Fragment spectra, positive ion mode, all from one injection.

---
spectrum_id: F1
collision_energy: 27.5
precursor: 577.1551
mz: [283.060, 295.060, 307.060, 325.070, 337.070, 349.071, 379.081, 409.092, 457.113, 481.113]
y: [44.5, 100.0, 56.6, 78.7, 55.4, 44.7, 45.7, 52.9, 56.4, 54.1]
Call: No annotation.

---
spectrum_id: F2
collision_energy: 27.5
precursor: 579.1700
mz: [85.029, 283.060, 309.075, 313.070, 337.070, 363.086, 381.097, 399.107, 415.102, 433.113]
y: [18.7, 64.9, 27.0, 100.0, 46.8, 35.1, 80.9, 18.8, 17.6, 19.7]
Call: [M+H]+ of C27H30O14; a weak lead is CC1OC(c2c(OC3OC(CO)C(O)C(O)C3O)cc3oc(-c4ccc(O)cc4)cc(=O)c3c2O)C(O)C(O)C1O or something close to it.
Peaks:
  85.029: C4H5O2+
  283.060: C16H11O5+
  313.070: C17H13O6+
  337.070: C19H13O6+
  381.097: C21H17O7+
  399.107: C21H19O8+
  415.102: C21H19O9+
  433.113: C21H21O10+

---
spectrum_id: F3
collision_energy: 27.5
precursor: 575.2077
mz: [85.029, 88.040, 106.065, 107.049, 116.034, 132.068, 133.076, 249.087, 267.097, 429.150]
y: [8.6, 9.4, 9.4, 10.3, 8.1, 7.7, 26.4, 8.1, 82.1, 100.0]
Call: Precursor loses C6H10O4 to 429.150. Fragments with one fitting formula: 133.076 C8H9N2+, 116.034 C4H6NO3+, 107.049 C7H7O+, 106.065 C7H8N+, 88.040 C3H6NO2+, 85.029 C4H5O2+.

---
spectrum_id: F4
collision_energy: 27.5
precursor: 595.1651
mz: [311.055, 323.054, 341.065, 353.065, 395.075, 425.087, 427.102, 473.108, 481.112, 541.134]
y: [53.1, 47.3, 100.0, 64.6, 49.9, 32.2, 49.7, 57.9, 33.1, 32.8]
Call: Ion formula C27H31O15+; adduct and structure open.

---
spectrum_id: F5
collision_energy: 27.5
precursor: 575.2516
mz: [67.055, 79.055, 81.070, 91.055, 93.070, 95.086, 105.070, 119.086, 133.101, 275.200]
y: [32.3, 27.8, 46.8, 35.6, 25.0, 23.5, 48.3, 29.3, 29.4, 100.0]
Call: Formula candidates: C27H43O11S+, score 0.65. The first would be C27H42O11S as [M+H]+. Assuming C27H43O11S+: main product ions: 275.200 C18H27O2+, 133.101 C10H13+, 119.086 C9H11+, 105.070 C8H9+, 95.086 C7H11+, 93.070 C7H9+, 91.055 C7H7+, 81.070 C6H9+, 79.055 C6H7+, 67.055 C5H7+.

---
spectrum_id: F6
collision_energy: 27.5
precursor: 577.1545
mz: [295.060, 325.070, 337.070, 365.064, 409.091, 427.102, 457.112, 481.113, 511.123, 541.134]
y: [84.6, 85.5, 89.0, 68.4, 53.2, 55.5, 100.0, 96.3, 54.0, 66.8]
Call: Ion formula C27H29O14+; adduct and structure open.

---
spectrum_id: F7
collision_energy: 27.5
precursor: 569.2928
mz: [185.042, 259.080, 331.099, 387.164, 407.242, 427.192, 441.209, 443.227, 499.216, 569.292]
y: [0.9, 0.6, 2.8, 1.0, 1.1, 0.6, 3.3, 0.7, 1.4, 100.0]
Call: Likely formula C27H46O11 ([M+Na]+, ion C27H46NaO11+).

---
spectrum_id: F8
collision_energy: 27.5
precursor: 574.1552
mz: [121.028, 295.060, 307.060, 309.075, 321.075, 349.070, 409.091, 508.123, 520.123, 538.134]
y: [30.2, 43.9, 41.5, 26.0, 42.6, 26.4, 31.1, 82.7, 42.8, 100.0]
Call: Likely formula C27H27NO13 ([M+H]+, ion C27H28NO13+).

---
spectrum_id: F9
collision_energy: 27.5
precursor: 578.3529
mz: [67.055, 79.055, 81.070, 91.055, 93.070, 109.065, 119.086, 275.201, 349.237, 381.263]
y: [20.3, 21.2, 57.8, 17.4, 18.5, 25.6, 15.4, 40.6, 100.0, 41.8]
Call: Likely formula C28H48O11 ([M+NH4]+, ion C28H52NO11+).
Peaks:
  67.055: C5H7+
  79.055: C6H7+
  81.070: C6H9+
  91.055: C7H7+
  93.070: C7H9+
  109.065: C7H9O+
  119.086: C9H11+
  275.201: C18H27O2+

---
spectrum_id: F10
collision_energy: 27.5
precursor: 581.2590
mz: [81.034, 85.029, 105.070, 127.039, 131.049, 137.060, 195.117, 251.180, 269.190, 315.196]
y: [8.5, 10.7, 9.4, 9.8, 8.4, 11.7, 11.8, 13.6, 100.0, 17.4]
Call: Ion formula probably C29H41O12+.
Peaks:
  81.034: C5H5O+
  85.029: C4H5O2+
  105.070: C8H9+
  127.039: C6H7O3+
  131.049: C9H7O+
  137.060: C8H9O2+
  195.117: C15H15+
  251.180: C19H23+
  269.190: C19H25O+
  315.196: C20H27O3+

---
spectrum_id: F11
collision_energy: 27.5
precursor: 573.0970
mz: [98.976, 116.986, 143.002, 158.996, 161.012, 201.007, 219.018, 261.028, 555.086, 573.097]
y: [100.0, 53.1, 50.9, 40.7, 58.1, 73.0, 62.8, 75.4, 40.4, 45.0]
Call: No confident match or formula.

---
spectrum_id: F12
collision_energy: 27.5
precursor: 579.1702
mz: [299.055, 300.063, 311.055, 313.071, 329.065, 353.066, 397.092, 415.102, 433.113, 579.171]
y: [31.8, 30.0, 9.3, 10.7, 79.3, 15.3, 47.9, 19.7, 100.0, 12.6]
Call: [M+H]+ of C27H30O14; a weak lead is CC1OC(OC2C(c3c(O)cc4oc(-c5ccc(O)c(O)c5)cc(=O)c4c3O)OC(C)C(O)C2O)C(O)C(O)C1O or something close to it. Likely class: Flavonoids.
Peaks:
  299.055: C16H11O6+
  300.063: C16H12O6+•
  311.055: C17H11O6+
  313.071: C17H13O6+
  329.065: C17H13O7+
  353.066: C19H13O7+
  397.092: C21H17O8+
  415.102: C21H19O9+
  433.113: C21H21O10+
  579.171: C27H31O14+ (precursor)
Possible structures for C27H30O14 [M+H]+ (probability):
  CC1OC(OC2C(c3c(O)cc4oc(-c5ccc(O)c(O)c5)cc(=O)c4c3O)OC(C)C(O)C2O)C(O)C(O)C1O (23%)
  other (77%)

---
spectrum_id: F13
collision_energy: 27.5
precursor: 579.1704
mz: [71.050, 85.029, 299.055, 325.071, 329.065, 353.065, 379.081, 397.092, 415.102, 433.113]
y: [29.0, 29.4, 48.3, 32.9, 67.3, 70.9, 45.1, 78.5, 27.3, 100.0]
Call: [M+H]+ of C27H30O14; a weak lead is CC1OC(OC2C(c3c(O)cc4oc(-c5ccc(O)c(O)c5)cc(=O)c4c3O)OC(C)C(O)C2O)C(O)C(O)C1O or something close to it. Likely class: Flavonoids.
Peaks:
  71.050: C4H7O+
  85.029: C4H5O2+
  299.055: C16H11O6+
  325.071: C18H13O6+
  329.065: C17H13O7+
  353.065: C19H13O7+
  397.092: C21H17O8+
  415.102: C21H19O9+
  433.113: C21H21O10+
Possible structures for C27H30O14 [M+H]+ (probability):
  CC1OC(OC2C(c3c(O)cc4oc(-c5ccc(O)c(O)c5)cc(=O)c4c3O)OC(C)C(O)C2O)C(O)C(O)C1O (24%)
  other (76%)

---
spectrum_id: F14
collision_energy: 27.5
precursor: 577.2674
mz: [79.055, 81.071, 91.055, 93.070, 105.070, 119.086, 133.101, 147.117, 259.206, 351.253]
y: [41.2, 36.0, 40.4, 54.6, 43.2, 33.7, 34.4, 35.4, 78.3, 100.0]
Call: A weak lead: SQMG 18:4, C27H44O11S, [M+H]+.
Peaks:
  79.055: C6H7+
  81.071: C6H9+
  91.055: C7H7+
  93.070: C7H9+
  105.070: C8H9+
  119.086: C9H11+
  133.101: C10H13+
  147.117: C11H15+
  259.206: C18H27O+
  351.253: C21H35O4+

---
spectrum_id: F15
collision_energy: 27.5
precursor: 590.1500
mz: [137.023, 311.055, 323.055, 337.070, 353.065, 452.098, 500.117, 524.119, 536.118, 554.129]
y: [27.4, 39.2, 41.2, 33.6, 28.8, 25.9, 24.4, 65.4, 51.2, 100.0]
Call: Likely formula C27H27NO14 ([M+H]+, ion C27H28NO14+).
Peaks:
  137.023: C7H5O3+
  452.098: C23H18NO9+
  500.117: C21H24O14+•
  524.119: C26H22NO11+ (loss of CH6O3)
  536.118: C27H22NO11+ (loss of 3 H2O)
  554.129: C27H24NO12+ (loss of 2 H2O)

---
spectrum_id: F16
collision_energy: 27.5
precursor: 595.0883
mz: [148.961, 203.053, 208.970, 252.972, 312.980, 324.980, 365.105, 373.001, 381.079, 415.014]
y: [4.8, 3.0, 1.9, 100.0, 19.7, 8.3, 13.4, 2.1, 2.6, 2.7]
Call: Likely inorganic or metal-containing ion.

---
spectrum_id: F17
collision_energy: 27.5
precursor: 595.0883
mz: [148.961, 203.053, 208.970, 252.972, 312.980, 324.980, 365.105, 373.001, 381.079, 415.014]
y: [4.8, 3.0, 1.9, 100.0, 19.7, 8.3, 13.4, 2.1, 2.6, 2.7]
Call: Likely inorganic or metal-containing ion.

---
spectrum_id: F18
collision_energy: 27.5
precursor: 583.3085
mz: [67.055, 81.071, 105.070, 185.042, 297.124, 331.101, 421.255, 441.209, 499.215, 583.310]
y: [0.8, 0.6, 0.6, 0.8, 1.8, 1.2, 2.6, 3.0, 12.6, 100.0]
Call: No annotation.

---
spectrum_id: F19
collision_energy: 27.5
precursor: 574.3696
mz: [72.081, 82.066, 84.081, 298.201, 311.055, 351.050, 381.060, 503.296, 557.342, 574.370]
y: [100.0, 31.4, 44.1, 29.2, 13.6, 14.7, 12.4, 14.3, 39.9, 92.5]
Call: Fragments with one fitting formula: 84.081 C5H10N+, 82.066 C5H8N+. Commonly read as 84.081 (lysine or pipecolate immonium), though other structures fit.

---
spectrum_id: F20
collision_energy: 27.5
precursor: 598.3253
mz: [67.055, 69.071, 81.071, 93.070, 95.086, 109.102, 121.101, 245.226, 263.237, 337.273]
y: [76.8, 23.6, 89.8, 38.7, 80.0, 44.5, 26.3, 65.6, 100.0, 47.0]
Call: A weak lead: SQMG 18:2, C27H48O11S, [M+NH4]+.
Peaks:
  67.055: C5H7+
  69.071: C5H9+
  81.071: C6H9+
  93.070: C7H9+
  95.086: C7H11+
  109.102: C8H13+
  121.101: C9H13+
  245.226: C18H29+
  263.237: C18H31O+
  337.273: C21H37O3+

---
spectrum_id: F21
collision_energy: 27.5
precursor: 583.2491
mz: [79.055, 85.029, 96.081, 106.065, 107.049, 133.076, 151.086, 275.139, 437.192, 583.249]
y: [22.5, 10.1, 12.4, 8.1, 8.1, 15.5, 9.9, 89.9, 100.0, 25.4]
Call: Precursor loses C6H10O4 to 437.192. Fragments with one fitting formula: 133.076 C8H9N2+, 107.049 C7H7O+, 106.065 C7H8N+, 96.081 C6H10N+, 85.029 C4H5O2+, 79.055 C6H7+.

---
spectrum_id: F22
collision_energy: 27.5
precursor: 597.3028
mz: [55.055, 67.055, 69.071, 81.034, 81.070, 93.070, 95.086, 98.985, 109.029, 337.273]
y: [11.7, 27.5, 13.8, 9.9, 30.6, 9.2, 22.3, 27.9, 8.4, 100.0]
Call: Ion formula C27H50O12P+; adduct and structure open. Likely class: Glycerophospholipids.
Peaks:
  55.055: C4H7+
  67.055: C5H7+
  69.071: C5H9+
  81.034: C5H5O+
  81.070: C6H9+
  93.070: C7H9+
  95.086: C7H11+
  98.985: H4O4P+
  109.029: C6H5O2+

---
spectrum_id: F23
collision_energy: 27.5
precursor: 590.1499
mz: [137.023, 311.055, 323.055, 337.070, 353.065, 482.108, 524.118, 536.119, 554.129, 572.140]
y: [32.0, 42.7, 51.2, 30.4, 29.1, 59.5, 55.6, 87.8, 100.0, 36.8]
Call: Likely formula C27H27NO14 ([M+H]+, ion C27H28NO14+).
Peaks:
  137.023: C7H5O3+
  311.055: C17H11O6+
  323.055: C18H11O6+
  482.108: C24H20NO10+
  524.118: C26H22NO11+ (loss of CH6O3)
  536.119: C27H22NO11+ (loss of 3 H2O)
  554.129: C27H24NO12+ (loss of 2 H2O)
  572.140: C27H26NO13+ (loss of H2O)

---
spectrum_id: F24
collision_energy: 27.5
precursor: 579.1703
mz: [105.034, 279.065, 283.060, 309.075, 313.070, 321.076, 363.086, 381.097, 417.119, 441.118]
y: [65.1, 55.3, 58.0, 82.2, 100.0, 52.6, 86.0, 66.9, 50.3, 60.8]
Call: Ion formula C27H31O14+; adduct and structure open.
Peaks:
  105.034: C7H5O+
  279.065: C17H11O4+
  283.060: C16H11O5+
  309.075: C18H13O5+
  321.076: C19H13O5+
  381.097: C21H17O7+
  417.119: C21H21O9+
  441.118: C23H21O9+

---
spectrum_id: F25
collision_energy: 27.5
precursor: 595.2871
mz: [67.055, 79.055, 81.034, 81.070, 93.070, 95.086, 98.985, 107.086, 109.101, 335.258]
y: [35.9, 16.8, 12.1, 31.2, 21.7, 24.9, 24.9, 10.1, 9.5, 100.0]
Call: Probably LPI 18:3, C27H47O12P, as [M+H]+.
Peaks:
  67.055: C5H7+
  79.055: C6H7+
  81.034: C5H5O+
  81.070: C6H9+
  93.070: C7H9+
  95.086: C7H11+
  98.985: H4O4P+
  107.086: C8H11+
  109.101: C8H13+
  335.258: C21H35O3+

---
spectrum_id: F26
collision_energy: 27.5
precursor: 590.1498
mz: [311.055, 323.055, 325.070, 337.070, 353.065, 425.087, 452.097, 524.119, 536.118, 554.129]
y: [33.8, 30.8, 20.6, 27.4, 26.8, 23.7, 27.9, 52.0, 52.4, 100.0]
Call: Likely formula C27H27NO14 ([M+H]+, ion C27H28NO14+).
Peaks:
  311.055: C17H11O6+
  425.087: C22H17O9+
  452.097: C20H20O12+•
  524.119: C26H22NO11+ (loss of CH6O3)
  536.118: C24H24O14+•
  554.129: C27H24NO12+ (loss of 2 H2O)

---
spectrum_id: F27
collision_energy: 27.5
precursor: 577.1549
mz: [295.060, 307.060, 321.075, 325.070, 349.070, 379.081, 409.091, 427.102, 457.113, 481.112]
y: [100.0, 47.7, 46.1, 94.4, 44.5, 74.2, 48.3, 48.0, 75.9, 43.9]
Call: Ion formula C27H29O14+; adduct and structure open.

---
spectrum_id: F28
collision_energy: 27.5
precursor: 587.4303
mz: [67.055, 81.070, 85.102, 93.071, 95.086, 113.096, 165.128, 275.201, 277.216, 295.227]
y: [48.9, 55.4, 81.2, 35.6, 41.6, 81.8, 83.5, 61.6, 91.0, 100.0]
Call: Formula candidates: C36H59O6+, score 0.81. Assuming C36H59O6+: assigned ions: 295.227 C18H31O3+, 277.216 C18H29O2+, 275.201 C18H27O2+, 165.128 C11H17O+, 113.096 C7H13O+, 95.086 C7H11+, 93.071 C7H9+, 85.102 C6H13+, 81.070 C6H9+, 67.055 C5H7+.

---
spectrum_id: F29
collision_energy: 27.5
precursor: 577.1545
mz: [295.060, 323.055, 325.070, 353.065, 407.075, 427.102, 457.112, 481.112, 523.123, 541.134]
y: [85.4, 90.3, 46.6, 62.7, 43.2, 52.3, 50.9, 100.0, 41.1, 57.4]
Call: Ion formula C27H29O14+; adduct and structure open.

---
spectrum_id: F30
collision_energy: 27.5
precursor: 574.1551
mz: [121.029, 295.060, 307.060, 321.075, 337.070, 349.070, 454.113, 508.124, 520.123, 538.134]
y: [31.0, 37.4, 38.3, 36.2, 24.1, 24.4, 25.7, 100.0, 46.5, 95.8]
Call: Likely formula C27H27NO13 ([M+H]+, ion C27H28NO13+).
Peaks:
  121.029: C7H5O2+
  295.060: C17H11O5+
  307.060: C18H11O5+
  454.113: C23H20NO9+
  508.124: C26H22NO10+ (loss of CH6O3)
  520.123: C27H22NO10+ (loss of 3 H2O)

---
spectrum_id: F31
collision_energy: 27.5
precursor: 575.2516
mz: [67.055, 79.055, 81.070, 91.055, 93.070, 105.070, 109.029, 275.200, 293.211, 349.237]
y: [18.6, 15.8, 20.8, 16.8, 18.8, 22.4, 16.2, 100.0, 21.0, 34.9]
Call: Fragments with one fitting formula: 109.029 C6H5O2+, 105.070 C8H9+, 93.070 C7H9+, 91.055 C7H7+, 81.070 C6H9+, 79.055 C6H7+. Commonly read as 91.055 (benzyl or tropylium), though other structures fit.

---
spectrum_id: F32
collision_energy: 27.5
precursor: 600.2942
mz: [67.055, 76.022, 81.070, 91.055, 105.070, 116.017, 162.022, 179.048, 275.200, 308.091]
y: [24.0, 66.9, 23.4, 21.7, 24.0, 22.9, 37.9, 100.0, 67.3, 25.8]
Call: Ion formula probably C28H46N3O9S+.
Peaks:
  67.055: C5H7+
  76.022: C2H6NS+
  81.070: C6H9+
  91.055: C7H7+
  105.070: C8H9+
  116.017: C4H6NOS+
  162.022: C5H8NO3S+
  179.048: C5H11N2O3S+
  275.200: C18H27O2+
  308.091: C10H18N3O6S+

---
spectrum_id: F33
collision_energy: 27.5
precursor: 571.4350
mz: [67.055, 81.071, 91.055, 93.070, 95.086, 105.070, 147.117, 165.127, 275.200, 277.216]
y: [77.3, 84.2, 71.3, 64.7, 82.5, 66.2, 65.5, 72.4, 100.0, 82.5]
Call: Ion formula probably C36H59O5+.
Peaks:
  67.055: C5H7+
  81.071: C6H9+
  91.055: C7H7+
  93.070: C7H9+
  95.086: C7H11+
  105.070: C8H9+
  147.117: C11H15+
  165.127: C11H17O+

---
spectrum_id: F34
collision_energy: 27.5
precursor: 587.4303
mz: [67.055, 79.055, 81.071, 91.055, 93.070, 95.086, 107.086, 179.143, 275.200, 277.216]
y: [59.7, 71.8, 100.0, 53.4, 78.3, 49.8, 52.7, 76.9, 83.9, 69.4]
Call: Ion formula probably C36H59O6+.
Peaks:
  67.055: C5H7+
  79.055: C6H7+
  81.071: C6H9+
  91.055: C7H7+
  93.070: C7H9+
  95.086: C7H11+
  107.086: C8H11+
  179.143: C12H19O+
  275.200: C18H27O2+

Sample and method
Study organism: Passiflora edulis
Acquired on: Q Exactive
Dataset: Reference metabolome of Passiflora edulis, several tissues, redundant spectra removed
